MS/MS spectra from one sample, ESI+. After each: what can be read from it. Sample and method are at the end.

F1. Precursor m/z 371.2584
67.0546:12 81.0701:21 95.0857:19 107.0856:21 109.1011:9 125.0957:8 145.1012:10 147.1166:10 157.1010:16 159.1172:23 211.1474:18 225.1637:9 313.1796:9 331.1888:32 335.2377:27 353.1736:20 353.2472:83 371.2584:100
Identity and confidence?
Likely formula C24H38O5 ([M+H-2H2O]+, ion C24H35O3+). Class: Steroids and steroid derivatives. Estimated probability 0.75. It comes off at 4.6 min.
Chance of each structure for C24H38O5 [M+H-2H2O]+: CC(CCC(=O)O)C1CCC2C3C(=CC(O)C12C)C1(C)CCC(O)CC1CC3O: 12%; CC(CCC(=O)O)C1CCC2C3C(=O)C(O)C4CC(O)CCC4(C)C3CCC12C: 10%; CC(CCC(=O)O)C1CCC2C3C(O)C=C4CC(O)CCC4(C)C3C(O)CC12C: 3%; other: 75%
Peak assignments: 371.2584 = precursor; 353.2472 = C24H33O2+; 335.2377 = C24H31O+; 313.1796 = C20H25O3+; 225.1637 = C17H21+; 211.1474 = C16H19+; 159.1172 = C12H15+; 157.1010 = C12H13+; 147.1166 = C11H15+; 145.1012 = C11H13+; 125.0957 = C8H13O+; 109.1011 = C8H13+; 107.0856 = C8H11+; 95.0857 = C7H11+; 81.0701 = C6H9+; 67.0546 = C5H7+

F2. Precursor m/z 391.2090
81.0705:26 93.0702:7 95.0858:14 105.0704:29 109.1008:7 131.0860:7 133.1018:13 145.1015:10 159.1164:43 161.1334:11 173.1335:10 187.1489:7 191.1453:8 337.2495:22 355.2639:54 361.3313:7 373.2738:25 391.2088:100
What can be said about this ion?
Ion formula C20H32NaO6+; adduct and structure open. This ion alone may not settle the call. Estimated probability 0.91. It comes off at 4.7 min.
Peak assignments: 391.2088 = precursor; 187.1489 = C14H19+; 173.1335 = C13H17+; 161.1334 = C12H17+; 159.1164 = C12H15+; 145.1015 = C11H13+; 133.1018 = C10H13+; 131.0860 = C10H11+; 109.1008 = C8H13+; 105.0704 = C8H9+; 95.0858 = C7H11+; 93.0702 = C7H9+; 81.0705 = C6H9+

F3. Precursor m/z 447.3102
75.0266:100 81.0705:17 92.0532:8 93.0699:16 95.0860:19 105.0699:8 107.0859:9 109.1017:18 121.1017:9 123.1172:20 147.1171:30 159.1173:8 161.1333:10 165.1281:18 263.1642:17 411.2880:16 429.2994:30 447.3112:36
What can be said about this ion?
Ion formula C27H43O5+; adduct and structure open. This scan alone may not settle the call. Estimated probability 0.98. It comes off at 4.7 min.
Chance of each structure for C27H44O6 [M+H-H2O]+: Ecdysone, CC(C(O)CCC(C)(C)O)C1CCC2(O)C3=CC(=O)C4CC(O)C(O)CC4(C)C3CCC12C: 12%; other: 88%
Peak assignments: 447.3112 = precursor; 429.2994 = C27H41O4+; 263.1642 = C16H23O3+; 165.1281 = C11H17O+; 161.1333 = C12H17+; 159.1173 = C12H15+; 147.1171 = C11H15+; 123.1172 = C9H15+; 121.1017 = C9H13+; 109.1017 = C8H13+; 107.0859 = C8H11+; 105.0699 = C8H9+; 95.0860 = C7H11+; 93.0699 = C7H9+; 81.0705 = C6H9+

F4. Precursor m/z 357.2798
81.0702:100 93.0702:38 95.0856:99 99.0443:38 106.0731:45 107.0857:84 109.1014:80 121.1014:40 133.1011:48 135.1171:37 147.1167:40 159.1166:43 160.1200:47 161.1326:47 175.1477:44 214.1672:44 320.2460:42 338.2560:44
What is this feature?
Ion formula probably C24H37O2+. Estimated probability 0.69. It comes off at 4.7 min.
Peak assignments: 175.1477 = C13H19+; 161.1326 = C12H17+; 159.1166 = C12H15+; 147.1167 = C11H15+; 135.1171 = C10H15+; 133.1011 = C10H13+; 121.1014 = C9H13+; 109.1014 = C8H13+; 107.0857 = C8H11+; 99.0443 = C5H7O2+; 95.0856 = C7H11+; 93.0702 = C7H9+; 81.0702 = C6H9+

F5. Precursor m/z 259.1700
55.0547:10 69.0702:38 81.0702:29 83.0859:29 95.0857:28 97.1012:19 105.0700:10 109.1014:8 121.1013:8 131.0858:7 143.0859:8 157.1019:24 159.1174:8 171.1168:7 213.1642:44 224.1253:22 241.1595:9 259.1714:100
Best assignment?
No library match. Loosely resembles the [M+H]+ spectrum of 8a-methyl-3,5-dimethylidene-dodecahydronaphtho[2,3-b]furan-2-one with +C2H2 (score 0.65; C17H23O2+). Ranked ion formulas (unconfirmed): C17H23O2+ 0.83. Under C17H23O2+: peaks explained: 241.1595 C17H21O+, 213.1642 C16H21+, 171.1168 C13H15+, 159.1174 C12H15+, 157.1019 C12H13+, 143.0859 C11H11+, 131.0858 C10H11+, 121.1013 C9H13+, 109.1014 C8H13+, 105.0700 C8H9+, 97.1012 C7H13+, 95.0857 C7H11+, 83.0859 C6H11+, 81.0702 C6H9+, 69.0702 C5H9+, 55.0547 C4H7+. Losses from the precursor: H2O to 241.1595, CH2O2 to 213.1642. It comes off at 4.7 min.

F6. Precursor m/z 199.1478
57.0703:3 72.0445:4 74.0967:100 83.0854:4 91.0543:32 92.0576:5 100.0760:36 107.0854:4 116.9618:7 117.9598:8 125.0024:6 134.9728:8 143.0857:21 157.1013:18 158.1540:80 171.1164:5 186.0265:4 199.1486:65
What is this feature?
Ion formula C15H19+; adduct and structure open. This scan alone may not settle the call. Much of the strong signal is not assigned to this ion. It comes off at 4.7 min.

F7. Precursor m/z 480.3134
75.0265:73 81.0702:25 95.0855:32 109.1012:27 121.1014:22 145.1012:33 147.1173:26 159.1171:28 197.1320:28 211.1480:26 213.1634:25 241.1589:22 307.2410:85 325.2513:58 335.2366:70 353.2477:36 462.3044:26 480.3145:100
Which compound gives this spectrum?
Likely formula C27H45NO4S ([M+H]+, ion C27H46NO4S+). Class: Steroids and steroid derivatives. Estimated probability 0.96. It comes off at 4.7 min.
Chance of each structure for C27H45NO4S [M+H]+: CSCCNC(=O)C=CC(C)C1CCC2C3C(O)C(O)C4CC(O)CCC4(C)C3CCC12C (in silico): 11%; CSCCNC(=O)CC=C(C)C1CCC2C3C(O)CC4CC(O)CCC4(C)C3CC(O)C12C (in silico): 4%; other: 85%
Peak assignments: 480.3145 = precursor; 462.3044 = C27H44NO3S+; 353.2477 = C24H33O2+; 335.2366 = C24H31O+; 241.1589 = C17H21O+; 213.1634 = C16H21+; 211.1480 = C16H19+; 197.1320 = C15H17+; 159.1171 = C12H15+; 147.1173 = C11H15+; 145.1012 = C11H13+; 121.1014 = C9H13+; 109.1012 = C8H13+; 95.0855 = C7H11+; 81.0702 = C6H9+; 75.0265 = C3H7S+

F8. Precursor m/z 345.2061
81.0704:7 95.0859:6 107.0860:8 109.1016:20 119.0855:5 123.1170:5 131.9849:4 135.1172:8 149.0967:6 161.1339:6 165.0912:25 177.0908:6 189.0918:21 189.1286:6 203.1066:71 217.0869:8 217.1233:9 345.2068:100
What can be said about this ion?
Likely formula C21H28O4 ([M+H]+, ion C21H29O4+). Estimated probability 0.78. It comes off at 4.7 min.
Chance of each structure for C21H28O4 [M+H]+: CC(=CCCC1(C)C=Cc2c(C)c(O)c(C)c(C)c2O1)CCC(=O)O (in silico): 15%; other: 85%
Peak assignments: 345.2068 = precursor; 217.1233 = C14H17O2+; 217.0869 = C13H13O3+; 203.1066 = C13H15O2+; 189.0918 = C12H13O2+; 177.0908 = C11H13O2+; 165.0912 = C10H13O2+; 149.0967 = C10H13O+; 135.1172 = C10H15+; 123.1170 = C9H15+; 119.0855 = C9H11+; 109.1016 = C8H13+; 107.0860 = C8H11+; 95.0859 = C7H11+; 81.0704 = C6H9+

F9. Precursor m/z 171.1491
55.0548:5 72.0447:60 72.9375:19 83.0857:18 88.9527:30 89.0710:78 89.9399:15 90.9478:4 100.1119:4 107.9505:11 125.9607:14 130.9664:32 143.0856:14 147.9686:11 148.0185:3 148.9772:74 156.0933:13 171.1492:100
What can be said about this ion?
[M+H]+ of C9H18N2O; best candidate, uncertain: 3-Cyclohexyl-1,1-dimethylurea, CN(C)C(=O)NC1CCCCC1. It comes off at 4.7 min.

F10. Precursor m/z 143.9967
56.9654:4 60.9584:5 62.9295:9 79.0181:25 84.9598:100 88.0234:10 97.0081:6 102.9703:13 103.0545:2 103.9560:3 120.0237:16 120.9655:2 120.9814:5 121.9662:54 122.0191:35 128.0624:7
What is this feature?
Reads as inorganic or metal-containing ion. Estimated probability 0.80. It comes off at 4.7 min.

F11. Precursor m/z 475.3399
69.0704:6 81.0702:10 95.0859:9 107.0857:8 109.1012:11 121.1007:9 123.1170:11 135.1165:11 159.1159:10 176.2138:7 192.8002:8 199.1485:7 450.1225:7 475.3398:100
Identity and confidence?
Ion formula probably C29H47O5+. This scan alone may not settle the call. Estimated probability 0.70. It comes off at 4.8 min.
Peak assignments: 475.3398 = precursor; 199.1485 = C15H19+; 135.1165 = C10H15+; 123.1170 = C9H15+; 121.1007 = C9H13+; 109.1012 = C8H13+; 107.0857 = C8H11+; 95.0859 = C7H11+; 81.0702 = C6H9+; 69.0704 = C5H9+

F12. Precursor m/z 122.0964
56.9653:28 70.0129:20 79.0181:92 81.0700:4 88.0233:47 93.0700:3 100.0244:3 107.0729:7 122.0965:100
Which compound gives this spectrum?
Ion formula probably C8H12N+. This ion alone may not settle the call. Much of the strong signal is not assigned to this ion. It comes off at 4.8 min.

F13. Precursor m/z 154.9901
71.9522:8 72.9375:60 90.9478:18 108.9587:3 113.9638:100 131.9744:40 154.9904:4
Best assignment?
Reads as inorganic or metal-containing ion. Estimated probability 0.80. It comes off at 4.8 min.

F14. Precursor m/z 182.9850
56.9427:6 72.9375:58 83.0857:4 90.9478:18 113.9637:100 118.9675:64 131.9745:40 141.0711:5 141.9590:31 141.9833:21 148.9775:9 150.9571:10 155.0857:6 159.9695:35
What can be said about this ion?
Reads as inorganic or metal-containing ion. Estimated probability 0.80. It comes off at 4.8 min.

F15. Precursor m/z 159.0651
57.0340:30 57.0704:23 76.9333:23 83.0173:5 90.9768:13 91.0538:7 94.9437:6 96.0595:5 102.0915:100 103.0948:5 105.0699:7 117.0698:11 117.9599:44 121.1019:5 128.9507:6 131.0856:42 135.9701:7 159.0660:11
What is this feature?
Ion formula probably C7H11O4+. This spectrum alone may not be enough to confirm it. It comes off at 4.8 min.

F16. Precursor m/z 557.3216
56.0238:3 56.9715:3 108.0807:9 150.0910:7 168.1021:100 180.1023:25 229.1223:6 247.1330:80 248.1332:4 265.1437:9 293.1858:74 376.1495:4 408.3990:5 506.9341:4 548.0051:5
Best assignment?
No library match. Ranked ion formulas (unconfirmed): C31H45N2O7+ 0.47. Fragments with one fitting formula: 108.0807 C7H10N+. It comes off at 4.8 min.

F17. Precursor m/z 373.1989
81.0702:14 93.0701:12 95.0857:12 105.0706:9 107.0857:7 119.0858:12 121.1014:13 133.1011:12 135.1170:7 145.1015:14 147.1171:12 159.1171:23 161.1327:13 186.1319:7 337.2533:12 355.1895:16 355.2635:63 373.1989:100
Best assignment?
Likely formula C20H30O5 ([M+Na]+, ion C20H30NaO5+). Estimated probability 0.73. It comes off at 4.8 min.
Peak assignments: 373.1989 = precursor; 355.1895 = C20H28NaO4+; 161.1327 = C12H17+; 159.1171 = C12H15+; 147.1171 = C11H15+; 145.1015 = C11H13+; 135.1170 = C10H15+; 133.1011 = C10H13+; 121.1014 = C9H13+; 119.0858 = C9H11+; 107.0857 = C8H11+; 105.0706 = C8H9+; 95.0857 = C7H11+; 93.0701 = C7H9+; 81.0702 = C6H9+

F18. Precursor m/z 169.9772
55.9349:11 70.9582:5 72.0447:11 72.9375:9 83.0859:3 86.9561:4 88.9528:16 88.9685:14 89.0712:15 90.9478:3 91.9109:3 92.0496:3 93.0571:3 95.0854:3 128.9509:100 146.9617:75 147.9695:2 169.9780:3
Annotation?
Reads as inorganic or metal-containing ion. Estimated probability 0.80. It comes off at 4.8 min.

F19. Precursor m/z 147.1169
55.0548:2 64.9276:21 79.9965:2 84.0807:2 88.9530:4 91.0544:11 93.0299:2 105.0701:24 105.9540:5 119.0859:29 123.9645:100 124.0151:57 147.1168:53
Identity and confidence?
Ion formula probably C11H15+. Much of the strong signal is not assigned to this ion. It comes off at 4.9 min.

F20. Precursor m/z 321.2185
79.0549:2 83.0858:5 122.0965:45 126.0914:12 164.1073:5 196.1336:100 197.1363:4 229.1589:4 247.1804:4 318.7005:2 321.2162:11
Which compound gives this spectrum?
Likely formula C18H28N2O3 ([M+H]+, ion C18H29N2O3+). Estimated probability 0.86. It comes off at 4.9 min.
Peak assignments: 321.2162 = precursor; 247.1804 = C15H23N2O+; 196.1336 = C11H18NO2+; 164.1073 = C10H14NO+; 126.0914 = C7H12NO+; 122.0965 = C8H12N+; 83.0858 = C6H11+

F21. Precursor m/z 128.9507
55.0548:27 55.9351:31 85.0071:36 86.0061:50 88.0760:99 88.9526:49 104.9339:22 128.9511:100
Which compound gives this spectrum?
Reads as iron adduct ion (FeC2H3NO2+). This scan alone may not settle the call. Estimated probability 0.95. It comes off at 4.9 min.

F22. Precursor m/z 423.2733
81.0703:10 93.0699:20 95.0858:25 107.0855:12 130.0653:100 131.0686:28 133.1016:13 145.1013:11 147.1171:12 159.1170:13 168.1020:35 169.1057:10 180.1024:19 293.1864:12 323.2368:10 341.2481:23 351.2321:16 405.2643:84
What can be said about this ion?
Likely formula C24H38O6 ([M+H]+, ion C24H39O6+). This scan alone may not settle the call. Estimated probability 0.86. It comes off at 4.9 min.
Peak assignments: 405.2643 = C24H37O5+; 351.2321 = C24H31O2+; 341.2481 = C23H33O2+; 323.2368 = C23H31O+; 159.1170 = C12H15+; 147.1171 = C11H15+; 145.1013 = C11H13+; 133.1016 = C10H13+; 107.0855 = C8H11+; 95.0858 = C7H11+; 93.0699 = C7H9+; 81.0703 = C6H9+

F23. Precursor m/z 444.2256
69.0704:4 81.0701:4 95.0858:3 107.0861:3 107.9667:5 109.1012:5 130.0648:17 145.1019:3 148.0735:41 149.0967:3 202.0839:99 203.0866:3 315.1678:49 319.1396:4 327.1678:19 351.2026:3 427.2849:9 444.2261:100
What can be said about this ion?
Ion formula probably C25H31N3NaO3+. Estimated probability 0.89. It comes off at 4.9 min.
Peak assignments: 444.2261 = precursor; 327.1678 = C17H24N2NaO3+; 315.1678 = C16H24N2NaO3+; 202.0839 = C10H13NNaO2+; 148.0735 = C7H11NNaO+; 130.0648 = C9H8N+; 109.1012 = C8H13+; 81.0701 = C6H9+

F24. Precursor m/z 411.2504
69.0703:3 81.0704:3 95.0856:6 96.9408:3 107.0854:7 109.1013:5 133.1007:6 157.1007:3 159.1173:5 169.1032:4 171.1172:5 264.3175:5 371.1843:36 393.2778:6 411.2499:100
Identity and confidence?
Ion formula probably C24H36NaO4+. This scan alone may not settle the call. It comes off at 4.9 min.

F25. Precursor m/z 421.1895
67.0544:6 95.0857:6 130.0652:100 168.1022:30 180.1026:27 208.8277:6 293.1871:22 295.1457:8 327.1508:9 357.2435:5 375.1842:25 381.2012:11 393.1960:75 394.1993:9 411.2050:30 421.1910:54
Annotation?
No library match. Formula: undetermined. Losses from the precursor: CO to 393.1960, CH2O2 to 375.1842. Fragments with one fitting formula: 130.0652 C9H8N+, 95.0857 C7H11+, 67.0544 C5H7+. It comes off at 4.9 min.

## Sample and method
Organism or sample type: Rattus norvegicus
Mass spectrometer: Q Exactive
Preparation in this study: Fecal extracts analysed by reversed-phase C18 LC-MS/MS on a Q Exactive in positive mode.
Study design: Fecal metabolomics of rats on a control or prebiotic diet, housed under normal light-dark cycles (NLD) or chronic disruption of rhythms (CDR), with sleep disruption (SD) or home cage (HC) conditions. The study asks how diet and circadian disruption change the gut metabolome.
Sample: setting: normal light-dark cycle; material: feces; treatment: prebiotic diet
Dataset: ONR Primary - Rat - fecal
